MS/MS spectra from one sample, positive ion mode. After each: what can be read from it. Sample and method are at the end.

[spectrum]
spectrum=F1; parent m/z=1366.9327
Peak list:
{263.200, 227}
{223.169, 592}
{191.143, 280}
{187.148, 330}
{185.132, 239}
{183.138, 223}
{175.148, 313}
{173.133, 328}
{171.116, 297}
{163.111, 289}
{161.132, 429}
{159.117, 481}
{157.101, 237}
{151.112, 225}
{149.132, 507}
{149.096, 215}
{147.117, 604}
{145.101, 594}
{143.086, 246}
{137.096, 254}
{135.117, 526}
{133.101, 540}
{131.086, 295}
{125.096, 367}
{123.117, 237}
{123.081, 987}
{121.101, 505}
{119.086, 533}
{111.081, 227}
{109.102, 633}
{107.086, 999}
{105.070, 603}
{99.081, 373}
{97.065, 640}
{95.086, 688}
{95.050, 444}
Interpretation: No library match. No formula scored well. By mass alone: 107.086 C8H11+, 97.065 C6H9O+, 95.086 C7H11+. Elutes at 15.5 min.

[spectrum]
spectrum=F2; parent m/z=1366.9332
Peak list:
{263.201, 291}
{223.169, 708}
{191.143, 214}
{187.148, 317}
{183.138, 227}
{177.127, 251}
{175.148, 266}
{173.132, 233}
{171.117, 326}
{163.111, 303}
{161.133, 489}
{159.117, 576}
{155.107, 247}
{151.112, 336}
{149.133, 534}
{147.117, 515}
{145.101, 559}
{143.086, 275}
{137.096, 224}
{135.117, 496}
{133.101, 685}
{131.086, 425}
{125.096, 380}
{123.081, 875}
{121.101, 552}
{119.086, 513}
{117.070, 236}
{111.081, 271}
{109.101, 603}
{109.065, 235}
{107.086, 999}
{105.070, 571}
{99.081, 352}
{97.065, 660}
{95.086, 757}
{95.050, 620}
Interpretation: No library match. No formula scored well. By mass alone: 133.101 C10H13+, 107.086 C8H11+, 95.086 C7H11+. Elutes at 15.6 min.

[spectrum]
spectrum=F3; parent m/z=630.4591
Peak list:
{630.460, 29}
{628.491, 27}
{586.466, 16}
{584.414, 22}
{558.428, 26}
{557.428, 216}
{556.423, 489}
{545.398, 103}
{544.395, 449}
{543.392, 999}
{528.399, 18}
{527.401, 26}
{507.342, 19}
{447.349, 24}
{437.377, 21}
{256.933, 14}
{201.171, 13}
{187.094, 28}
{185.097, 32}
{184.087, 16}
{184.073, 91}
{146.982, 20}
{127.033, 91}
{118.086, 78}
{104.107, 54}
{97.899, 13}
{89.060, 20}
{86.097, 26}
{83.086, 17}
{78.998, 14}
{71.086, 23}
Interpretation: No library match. No formula scored well. By mass alone: 118.086 C5H12NO2+, 104.107 C5H14NO+. Elutes at 15.6 min.

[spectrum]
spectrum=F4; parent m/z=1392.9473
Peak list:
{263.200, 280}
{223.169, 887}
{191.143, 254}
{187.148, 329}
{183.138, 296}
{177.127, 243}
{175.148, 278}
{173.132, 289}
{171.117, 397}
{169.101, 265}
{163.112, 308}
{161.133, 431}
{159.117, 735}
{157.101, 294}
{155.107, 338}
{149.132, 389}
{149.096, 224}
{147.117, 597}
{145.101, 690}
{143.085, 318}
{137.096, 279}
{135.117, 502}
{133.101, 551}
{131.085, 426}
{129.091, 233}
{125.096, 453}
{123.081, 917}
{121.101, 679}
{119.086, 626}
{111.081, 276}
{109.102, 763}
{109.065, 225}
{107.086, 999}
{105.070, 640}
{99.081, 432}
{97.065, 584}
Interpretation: Assigned ions: 123.081 C8H11O+, 107.086 C8H11+. C77H134NO20+; most likely C77H130O20 as [M+NH4]+. No structure assigned. Elutes at 15.6 min.

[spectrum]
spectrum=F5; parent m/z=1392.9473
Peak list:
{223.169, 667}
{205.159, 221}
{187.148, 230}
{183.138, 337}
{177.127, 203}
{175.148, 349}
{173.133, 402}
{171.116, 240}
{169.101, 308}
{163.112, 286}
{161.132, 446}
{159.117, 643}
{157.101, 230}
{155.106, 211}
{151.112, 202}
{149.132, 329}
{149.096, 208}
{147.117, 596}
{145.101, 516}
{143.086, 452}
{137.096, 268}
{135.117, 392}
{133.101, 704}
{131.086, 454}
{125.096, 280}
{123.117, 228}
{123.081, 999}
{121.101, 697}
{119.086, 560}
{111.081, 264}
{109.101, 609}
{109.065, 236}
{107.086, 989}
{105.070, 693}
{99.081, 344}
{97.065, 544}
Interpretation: Main product ions: 123.081 C8H11O+, 107.086 C8H11+. C77H134NO20+; most likely C77H130O20 as [M+NH4]+. No structure assigned. Elutes at 15.6 min.

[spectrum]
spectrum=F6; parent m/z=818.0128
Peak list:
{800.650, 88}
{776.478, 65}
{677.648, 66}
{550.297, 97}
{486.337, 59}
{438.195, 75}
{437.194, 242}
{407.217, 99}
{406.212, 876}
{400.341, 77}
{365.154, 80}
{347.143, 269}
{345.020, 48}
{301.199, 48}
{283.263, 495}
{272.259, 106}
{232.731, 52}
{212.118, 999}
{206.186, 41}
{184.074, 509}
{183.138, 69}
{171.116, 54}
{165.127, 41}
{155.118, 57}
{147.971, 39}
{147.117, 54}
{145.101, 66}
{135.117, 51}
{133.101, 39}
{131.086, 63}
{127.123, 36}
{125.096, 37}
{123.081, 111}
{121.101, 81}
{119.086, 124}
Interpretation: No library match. No formula scored well. By mass alone: 145.101 C11H13+, 121.101 C9H13+, 119.086 C9H11+. Elutes at 15.6 min.

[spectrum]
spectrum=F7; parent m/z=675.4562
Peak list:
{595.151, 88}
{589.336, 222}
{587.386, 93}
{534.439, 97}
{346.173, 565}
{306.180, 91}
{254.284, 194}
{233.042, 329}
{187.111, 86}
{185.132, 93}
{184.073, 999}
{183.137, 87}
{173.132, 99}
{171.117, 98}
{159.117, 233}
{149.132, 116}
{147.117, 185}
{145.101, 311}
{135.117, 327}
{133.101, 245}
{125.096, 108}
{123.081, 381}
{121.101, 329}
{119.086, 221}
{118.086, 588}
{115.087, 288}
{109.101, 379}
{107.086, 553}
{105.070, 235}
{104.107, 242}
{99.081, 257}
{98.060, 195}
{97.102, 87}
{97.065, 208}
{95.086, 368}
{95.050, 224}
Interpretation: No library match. Formula candidates: C38H63N2O8+ (score 0.59, explains 87%). The first would be C38H62N2O8 as [M+H]+. Assuming C38H63N2O8+: main product ions: 123.081 C8H11O+, 118.086 C5H12NO2+, 109.101 C8H13+, 107.086 C8H11+. Elutes at 15.6 min.

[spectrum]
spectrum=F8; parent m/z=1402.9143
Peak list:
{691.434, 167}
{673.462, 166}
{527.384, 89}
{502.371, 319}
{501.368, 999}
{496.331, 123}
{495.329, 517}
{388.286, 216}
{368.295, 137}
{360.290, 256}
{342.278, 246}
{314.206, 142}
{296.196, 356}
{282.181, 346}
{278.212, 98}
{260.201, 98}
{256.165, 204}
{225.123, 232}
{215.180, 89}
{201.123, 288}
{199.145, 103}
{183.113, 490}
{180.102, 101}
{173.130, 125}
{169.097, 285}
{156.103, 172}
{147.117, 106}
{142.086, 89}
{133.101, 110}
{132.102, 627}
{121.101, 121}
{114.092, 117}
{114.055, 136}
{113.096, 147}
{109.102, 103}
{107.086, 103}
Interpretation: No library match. No formula scored well. By mass alone: 156.103 C8H14NO2+, 114.055 C5H8NO2+, 113.096 C7H13O+. Elutes at 15.6 min.

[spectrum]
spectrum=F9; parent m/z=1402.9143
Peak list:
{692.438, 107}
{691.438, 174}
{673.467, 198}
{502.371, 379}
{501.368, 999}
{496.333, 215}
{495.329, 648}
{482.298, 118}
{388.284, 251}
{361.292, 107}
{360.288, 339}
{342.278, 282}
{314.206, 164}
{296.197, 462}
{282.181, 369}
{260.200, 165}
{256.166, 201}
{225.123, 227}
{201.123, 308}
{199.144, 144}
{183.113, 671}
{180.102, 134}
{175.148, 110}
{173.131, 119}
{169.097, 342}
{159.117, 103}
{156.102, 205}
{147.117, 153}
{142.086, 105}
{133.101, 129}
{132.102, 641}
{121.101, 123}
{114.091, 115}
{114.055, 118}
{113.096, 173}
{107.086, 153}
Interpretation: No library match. No formula scored well. By mass alone: 147.117 C11H15+, 113.096 C7H13O+, 107.086 C8H11+. Elutes at 15.6 min.

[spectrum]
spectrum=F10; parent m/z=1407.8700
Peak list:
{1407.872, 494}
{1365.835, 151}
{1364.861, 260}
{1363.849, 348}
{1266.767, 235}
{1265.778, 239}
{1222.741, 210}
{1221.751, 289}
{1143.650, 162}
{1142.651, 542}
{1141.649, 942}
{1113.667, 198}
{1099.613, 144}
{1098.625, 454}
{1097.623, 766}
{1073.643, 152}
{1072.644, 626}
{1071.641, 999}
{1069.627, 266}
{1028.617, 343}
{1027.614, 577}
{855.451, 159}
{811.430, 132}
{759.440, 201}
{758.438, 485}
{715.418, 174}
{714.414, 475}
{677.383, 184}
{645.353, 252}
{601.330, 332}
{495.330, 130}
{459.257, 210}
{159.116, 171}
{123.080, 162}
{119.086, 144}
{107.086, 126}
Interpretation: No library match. No formula scored well. By mass alone: 119.086 C9H11+, 107.086 C8H11+. Elutes at 15.6 min.

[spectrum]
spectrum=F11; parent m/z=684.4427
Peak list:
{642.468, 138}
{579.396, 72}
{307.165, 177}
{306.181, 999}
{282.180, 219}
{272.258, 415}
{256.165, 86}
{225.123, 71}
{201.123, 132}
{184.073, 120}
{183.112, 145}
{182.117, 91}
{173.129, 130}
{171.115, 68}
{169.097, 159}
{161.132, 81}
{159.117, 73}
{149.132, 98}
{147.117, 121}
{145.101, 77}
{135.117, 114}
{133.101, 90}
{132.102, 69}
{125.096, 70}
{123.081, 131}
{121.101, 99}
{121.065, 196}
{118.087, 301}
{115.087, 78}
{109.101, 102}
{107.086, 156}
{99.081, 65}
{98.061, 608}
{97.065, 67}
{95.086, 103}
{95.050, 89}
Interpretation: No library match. No formula scored well. By mass alone: 118.087 C5H12NO2+, 107.086 C8H11+, 98.061 C5H8NO+. Elutes at 15.6 min.

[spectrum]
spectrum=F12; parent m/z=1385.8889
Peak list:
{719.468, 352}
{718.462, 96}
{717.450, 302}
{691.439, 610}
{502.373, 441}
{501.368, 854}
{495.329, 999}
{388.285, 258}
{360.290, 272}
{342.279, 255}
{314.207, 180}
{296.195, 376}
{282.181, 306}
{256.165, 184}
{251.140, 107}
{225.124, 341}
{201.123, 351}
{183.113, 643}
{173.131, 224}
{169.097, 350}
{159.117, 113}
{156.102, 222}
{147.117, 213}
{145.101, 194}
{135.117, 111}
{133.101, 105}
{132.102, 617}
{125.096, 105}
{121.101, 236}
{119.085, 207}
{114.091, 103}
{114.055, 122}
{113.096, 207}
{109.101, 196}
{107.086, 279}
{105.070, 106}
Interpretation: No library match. No formula scored well. By mass alone: 121.101 C9H13+, 119.085 C9H11+, 107.086 C8H11+. Elutes at 15.6 min.

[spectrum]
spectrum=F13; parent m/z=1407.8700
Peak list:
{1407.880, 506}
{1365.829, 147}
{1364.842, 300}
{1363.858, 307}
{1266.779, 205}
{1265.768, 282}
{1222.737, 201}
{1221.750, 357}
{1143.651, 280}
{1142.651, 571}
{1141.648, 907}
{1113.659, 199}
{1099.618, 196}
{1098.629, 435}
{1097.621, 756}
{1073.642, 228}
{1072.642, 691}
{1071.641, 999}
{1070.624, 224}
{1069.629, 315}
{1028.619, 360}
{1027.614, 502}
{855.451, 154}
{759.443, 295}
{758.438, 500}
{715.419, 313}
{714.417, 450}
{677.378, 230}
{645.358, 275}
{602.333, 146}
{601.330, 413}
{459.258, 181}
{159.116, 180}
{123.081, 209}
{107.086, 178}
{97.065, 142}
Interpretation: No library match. No formula scored well. Neutral losses: C3H6 to 1365.829. By mass alone: 123.081 C8H11O+, 107.086 C8H11+, 97.065 C6H9O+. Elutes at 15.6 min.

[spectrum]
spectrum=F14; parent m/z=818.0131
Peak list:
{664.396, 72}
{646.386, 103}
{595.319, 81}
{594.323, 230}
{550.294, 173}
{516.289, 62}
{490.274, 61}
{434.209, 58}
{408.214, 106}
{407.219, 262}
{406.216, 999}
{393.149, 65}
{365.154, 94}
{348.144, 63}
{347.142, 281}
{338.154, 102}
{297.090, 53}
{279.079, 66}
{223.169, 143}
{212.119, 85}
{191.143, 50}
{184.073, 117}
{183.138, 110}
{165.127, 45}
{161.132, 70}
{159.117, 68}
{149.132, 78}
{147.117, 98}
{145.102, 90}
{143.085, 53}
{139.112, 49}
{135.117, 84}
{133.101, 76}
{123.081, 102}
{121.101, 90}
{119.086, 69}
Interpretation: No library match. No formula scored well. By mass alone: 147.117 C11H15+, 145.102 C11H13+, 121.101 C9H13+. Elutes at 15.7 min.

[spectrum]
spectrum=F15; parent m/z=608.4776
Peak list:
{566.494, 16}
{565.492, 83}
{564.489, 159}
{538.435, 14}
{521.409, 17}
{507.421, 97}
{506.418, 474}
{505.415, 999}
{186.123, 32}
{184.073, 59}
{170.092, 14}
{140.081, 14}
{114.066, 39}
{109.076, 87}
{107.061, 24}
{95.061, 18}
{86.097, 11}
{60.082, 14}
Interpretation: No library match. No formula scored well. Neutral losses: CO2 to 564.489. By mass alone: 109.076 C6H9N2+. Elutes at 15.7 min.

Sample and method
Sample origin: Theonella swinhoei
Mass spectrometer: Q Exactive
Preparation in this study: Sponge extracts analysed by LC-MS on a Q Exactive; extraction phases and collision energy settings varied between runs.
Material: sponge tissue
Project: Theonella swinhoei (white chemotype)
